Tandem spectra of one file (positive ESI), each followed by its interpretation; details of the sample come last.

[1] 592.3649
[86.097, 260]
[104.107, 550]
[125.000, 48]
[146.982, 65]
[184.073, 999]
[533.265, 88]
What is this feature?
By mass alone: 104.107 C5H14NO+, 86.097 C5H12N+. No confident formula. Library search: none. RT = 371 s

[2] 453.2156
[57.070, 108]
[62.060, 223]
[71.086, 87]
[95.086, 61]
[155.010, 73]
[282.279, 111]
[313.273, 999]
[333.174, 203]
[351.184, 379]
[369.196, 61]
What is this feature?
By mass alone: 95.086 C7H11+, 71.086 C5H11+, 62.060 C2H8NO+, 57.070 C4H9+. No confident formula. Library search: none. RT = 369 s

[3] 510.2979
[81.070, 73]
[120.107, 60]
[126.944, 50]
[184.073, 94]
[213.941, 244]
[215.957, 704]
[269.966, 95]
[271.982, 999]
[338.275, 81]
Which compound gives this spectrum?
Tentative composition C27H45NO6P+. Another ion of the same compound would help confirm this. Much of the strong signal is not assigned to this ion. RT = 370 s

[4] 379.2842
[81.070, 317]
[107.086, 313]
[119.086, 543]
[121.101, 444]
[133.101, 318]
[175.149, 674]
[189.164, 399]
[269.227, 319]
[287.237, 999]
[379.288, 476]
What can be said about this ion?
C23H39O4+; most likely C23H38O4 as [M+H]+. No structure assigned. Likely class: Glycerolipids. RT = 379 s.
Peak formulas, by exact mass: 81.070 C6H9+; 107.086 C8H11+; 119.086 C9H11+; 121.101 C9H13+; 133.101 C10H13+; 175.149 C13H19+; 189.164 C14H21+; 269.227 C20H29+; 287.237 C20H31O+ (C3H8O3 lost); 379.288 C23H39O4+ precursor

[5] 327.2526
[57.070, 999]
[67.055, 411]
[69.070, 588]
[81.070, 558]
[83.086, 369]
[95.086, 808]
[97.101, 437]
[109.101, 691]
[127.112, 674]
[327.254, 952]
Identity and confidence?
Tentatively the lipid MG 16:1;O (C19H36O5, [M+H-H2O]+). RT = 360 s.
Peak formulas, by exact mass: 57.070 C4H9+; 67.055 C5H7+; 69.070 C5H9+; 81.070 C6H9+; 83.086 C6H11+; 95.086 C7H11+; 97.101 C7H13+; 109.101 C8H13+; 127.112 C8H15O+; 327.254 C19H35O4+ precursor

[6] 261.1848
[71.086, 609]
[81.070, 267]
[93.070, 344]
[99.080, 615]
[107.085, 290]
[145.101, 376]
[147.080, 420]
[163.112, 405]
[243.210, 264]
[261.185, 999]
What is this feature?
Tentatively the lipid FA 17:4;O (C17H26O3, [M+H-H2O]+). RT = 359 s.
Peak formulas, by exact mass: 71.086 C5H11+; 81.070 C6H9+; 93.070 C7H9+; 99.080 C6H11O+; 107.085 C8H11+; 145.101 C11H13+; 147.080 C10H11O+; 163.112 C11H15O+ (C6H10O lost); 261.185 C17H25O2+ precursor

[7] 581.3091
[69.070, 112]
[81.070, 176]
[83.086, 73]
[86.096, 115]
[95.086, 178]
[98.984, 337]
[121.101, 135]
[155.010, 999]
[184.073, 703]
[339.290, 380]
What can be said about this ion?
By mass alone: 121.101 C9H13+, 95.086 C7H11+, 86.096 C5H12N+, 83.086 C6H11+, 81.070 C6H9+, 69.070 C5H9+. No confident formula. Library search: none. RT = 378 s

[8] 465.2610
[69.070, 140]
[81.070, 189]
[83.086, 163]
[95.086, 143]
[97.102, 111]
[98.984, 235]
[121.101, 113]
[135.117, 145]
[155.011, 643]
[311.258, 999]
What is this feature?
Tentatively the lipid LPG 16:1 (C22H43O9P, [M+H-H2O]+). RT = 359 s.
Peak formulas, by exact mass: 69.070 C5H9+; 81.070 C6H9+; 83.086 C6H11+; 95.086 C7H11+; 97.102 C7H13+; 98.984 H4O4P+; 121.101 C9H13+; 135.117 C10H15+; 155.011 C3H8O5P+; 311.258 C19H35O3+

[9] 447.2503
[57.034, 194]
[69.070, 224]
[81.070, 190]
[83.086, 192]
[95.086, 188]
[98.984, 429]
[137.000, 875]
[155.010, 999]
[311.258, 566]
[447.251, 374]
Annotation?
Tentative composition C22H40O7P+. Another ion of the same compound would help confirm this. RT = 359 s.
Peak formulas, by exact mass: 57.034 C3H5O+; 69.070 C5H9+; 81.070 C6H9+; 83.086 C6H11+; 95.086 C7H11+; 98.984 H4O4P+; 137.000 C3H6O4P+; 155.010 C3H8O5P+; 311.258 C19H35O3+; 447.251 C22H40O7P+ precursor

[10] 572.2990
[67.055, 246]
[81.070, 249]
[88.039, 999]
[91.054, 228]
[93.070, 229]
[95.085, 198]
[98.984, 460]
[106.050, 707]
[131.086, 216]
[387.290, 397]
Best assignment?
Tentatively the lipid LPS 22:5 (C28H46NO9P, [M+H]+). RT = 367 s.
Peak formulas, by exact mass: 67.055 C5H7+; 81.070 C6H9+; 88.039 C3H6NO2+; 91.054 C7H7+; 93.070 C7H9+; 95.085 C7H11+; 98.984 H4O4P+; 106.050 C3H8NO3+; 131.086 C10H11+; 387.290 C25H39O3+

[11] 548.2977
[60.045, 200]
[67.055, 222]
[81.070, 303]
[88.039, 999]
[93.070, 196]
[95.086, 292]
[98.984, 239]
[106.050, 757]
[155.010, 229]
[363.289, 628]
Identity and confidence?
C26H47NO9P+; most likely C26H46NO9P as [M+H]+. No structure assigned. Likely class: Glycerophospholipids. RT = 371 s.
Peak formulas, by exact mass: 60.045 C2H6NO+; 67.055 C5H7+; 81.070 C6H9+; 88.039 C3H6NO2+; 93.070 C7H9+; 95.086 C7H11+; 98.984 H4O4P+; 106.050 C3H8NO3+; 155.010 C3H8O5P+; 363.289 C23H39O3+

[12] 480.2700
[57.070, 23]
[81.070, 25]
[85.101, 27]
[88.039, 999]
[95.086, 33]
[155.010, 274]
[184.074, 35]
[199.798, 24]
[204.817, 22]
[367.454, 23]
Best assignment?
Tentative composition C22H43NO8P+. RT = 370 s.
Peak formulas, by exact mass: 88.039 C3H6NO2+; 155.010 C3H8O5P+

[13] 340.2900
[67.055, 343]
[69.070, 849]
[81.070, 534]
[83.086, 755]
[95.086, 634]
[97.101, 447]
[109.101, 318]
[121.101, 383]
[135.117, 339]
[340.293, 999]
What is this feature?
By mass alone: 135.117 C10H15+, 121.101 C9H13+, 109.101 C8H13+, 97.101 C7H13+, 95.086 C7H11+, 83.086 C6H11+, 81.070 C6H9+, 69.070 C5H9+, 67.055 C5H7+. No confident formula. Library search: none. RT = 375 s

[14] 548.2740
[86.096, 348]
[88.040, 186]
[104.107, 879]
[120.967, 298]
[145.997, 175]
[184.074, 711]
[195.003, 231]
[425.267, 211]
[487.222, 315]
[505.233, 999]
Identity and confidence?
Tentative composition C27H44NNaO7P+. RT = 361 s.
Peak formulas, by exact mass: 86.096 C5H12N+; 88.040 C3H6NO2+; 104.107 C5H14NO+; 145.997 C2H6NNaO3P+; 195.003 C3H9NaO6P+; 487.222 C25H37NaO6P+ (C2H7NO lost); 505.233 C25H39NaO7P+ (C2H5N lost)

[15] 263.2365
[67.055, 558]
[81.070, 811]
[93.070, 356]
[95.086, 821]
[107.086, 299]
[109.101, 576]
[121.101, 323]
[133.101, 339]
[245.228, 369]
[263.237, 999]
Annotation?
Ion formula C18H31O+; adduct and structure open. RT = 360 s.
Peak formulas, by exact mass: 67.055 C5H7+; 81.070 C6H9+; 93.070 C7H9+; 95.086 C7H11+; 107.086 C8H11+; 109.101 C8H13+; 121.101 C9H13+; 133.101 C10H13+; 245.228 C18H29+ (H2O lost); 263.237 C18H31O+ precursor

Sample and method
Organism or sample type: Mus musculus
MS platform: Q Exactive
Study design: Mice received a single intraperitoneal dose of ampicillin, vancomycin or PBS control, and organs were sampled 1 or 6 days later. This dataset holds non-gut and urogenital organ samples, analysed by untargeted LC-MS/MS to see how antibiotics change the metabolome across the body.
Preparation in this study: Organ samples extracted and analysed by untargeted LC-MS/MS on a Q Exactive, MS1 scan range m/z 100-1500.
Sex: female
Material: lung
Study: ABX 3D Mouse Plates 22-28
